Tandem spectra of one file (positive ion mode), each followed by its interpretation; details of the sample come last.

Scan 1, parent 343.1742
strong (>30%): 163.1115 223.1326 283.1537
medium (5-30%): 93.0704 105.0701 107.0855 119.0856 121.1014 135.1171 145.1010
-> By mass alone: 145.1010 C11H13+, 135.1171 C10H15+, 121.1014 C9H13+, 119.0856 C9H11+, 107.0855 C8H11+, 105.0701 C8H9+, 93.0704 C7H9+. No confident formula. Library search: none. Observed at 4.8 min.

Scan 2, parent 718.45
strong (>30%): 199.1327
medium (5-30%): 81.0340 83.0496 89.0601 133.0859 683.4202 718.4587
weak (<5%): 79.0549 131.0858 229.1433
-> By mass alone: 89.0601 C4H9O2+, 83.0496 C5H7O+, 81.0340 C5H5O+. Often a marker: 89.0601 (polyethylene glycol unit); isomers are possible. No confident formula. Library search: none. Observed at 4.8 min.

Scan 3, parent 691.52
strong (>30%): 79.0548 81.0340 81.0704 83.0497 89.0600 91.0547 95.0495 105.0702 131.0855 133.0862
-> By mass alone: 131.0855 C10H11+, 105.0702 C8H9+, 95.0495 C6H7O+, 91.0547 C7H7+, 89.0600 C4H9O2+, 83.0497 C5H7O+, 81.0704 C6H9+, 81.0340 C5H5O+, 79.0548 C6H7+. Often a marker: 91.0547 (benzyl or tropylium), 89.0600 (polyethylene glycol unit); isomers are possible. No confident formula. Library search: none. Observed at 4.8 min.

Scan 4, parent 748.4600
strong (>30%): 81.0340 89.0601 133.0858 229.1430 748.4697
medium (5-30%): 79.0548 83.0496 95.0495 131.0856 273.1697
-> By mass alone: 131.0856 C10H11+, 95.0495 C6H7O+, 89.0601 C4H9O2+, 83.0496 C5H7O+, 81.0340 C5H5O+, 79.0548 C6H7+. Often a marker: 89.0601 (polyethylene glycol unit); isomers are possible. No confident formula. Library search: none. Observed at 4.8 min.

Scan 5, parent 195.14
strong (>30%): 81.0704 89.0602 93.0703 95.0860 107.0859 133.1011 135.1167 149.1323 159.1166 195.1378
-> By mass alone: 107.0859 C8H11+, 95.0860 C7H11+, 93.0703 C7H9+, 89.0602 C4H9O2+, 81.0704 C6H9+. Often a marker: 89.0602 (polyethylene glycol unit); isomers are possible. No confident formula. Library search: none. Observed at 4.8 min.

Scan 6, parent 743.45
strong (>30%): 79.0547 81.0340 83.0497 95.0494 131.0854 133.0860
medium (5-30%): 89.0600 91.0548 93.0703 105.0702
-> By mass alone: 131.0854 C10H11+, 105.0702 C8H9+, 95.0494 C6H7O+, 93.0703 C7H9+, 91.0548 C7H7+, 89.0600 C4H9O2+, 83.0497 C5H7O+, 81.0340 C5H5O+, 79.0547 C6H7+. Often a marker: 91.0548 (benzyl or tropylium), 89.0600 (polyethylene glycol unit); isomers are possible. No confident formula. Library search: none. Observed at 4.8 min.

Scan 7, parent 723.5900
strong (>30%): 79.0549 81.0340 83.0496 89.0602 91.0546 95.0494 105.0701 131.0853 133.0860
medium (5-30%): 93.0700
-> By mass alone: 131.0853 C10H11+, 105.0701 C8H9+, 95.0494 C6H7O+, 93.0700 C7H9+, 91.0546 C7H7+, 89.0602 C4H9O2+, 83.0496 C5H7O+, 81.0340 C5H5O+, 79.0549 C6H7+. Often a marker: 91.0546 (benzyl or tropylium), 89.0602 (polyethylene glycol unit); isomers are possible. No confident formula. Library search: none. Observed at 4.8 min.

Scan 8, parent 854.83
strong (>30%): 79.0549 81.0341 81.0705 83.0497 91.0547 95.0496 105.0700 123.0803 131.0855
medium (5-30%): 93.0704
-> By mass alone: 131.0855 C10H11+, 105.0700 C8H9+, 95.0496 C6H7O+, 93.0704 C7H9+, 91.0547 C7H7+, 83.0497 C5H7O+, 81.0705 C6H9+, 81.0341 C5H5O+, 79.0549 C6H7+. Often a marker: 91.0547 (benzyl or tropylium); isomers are possible. No confident formula. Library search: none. Observed at 4.8 min.

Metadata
Species: Homo sapiens
Acquired on: Q Exactive
Material: feces
Method: Q Exactive
Data set: AMG SeedGrant
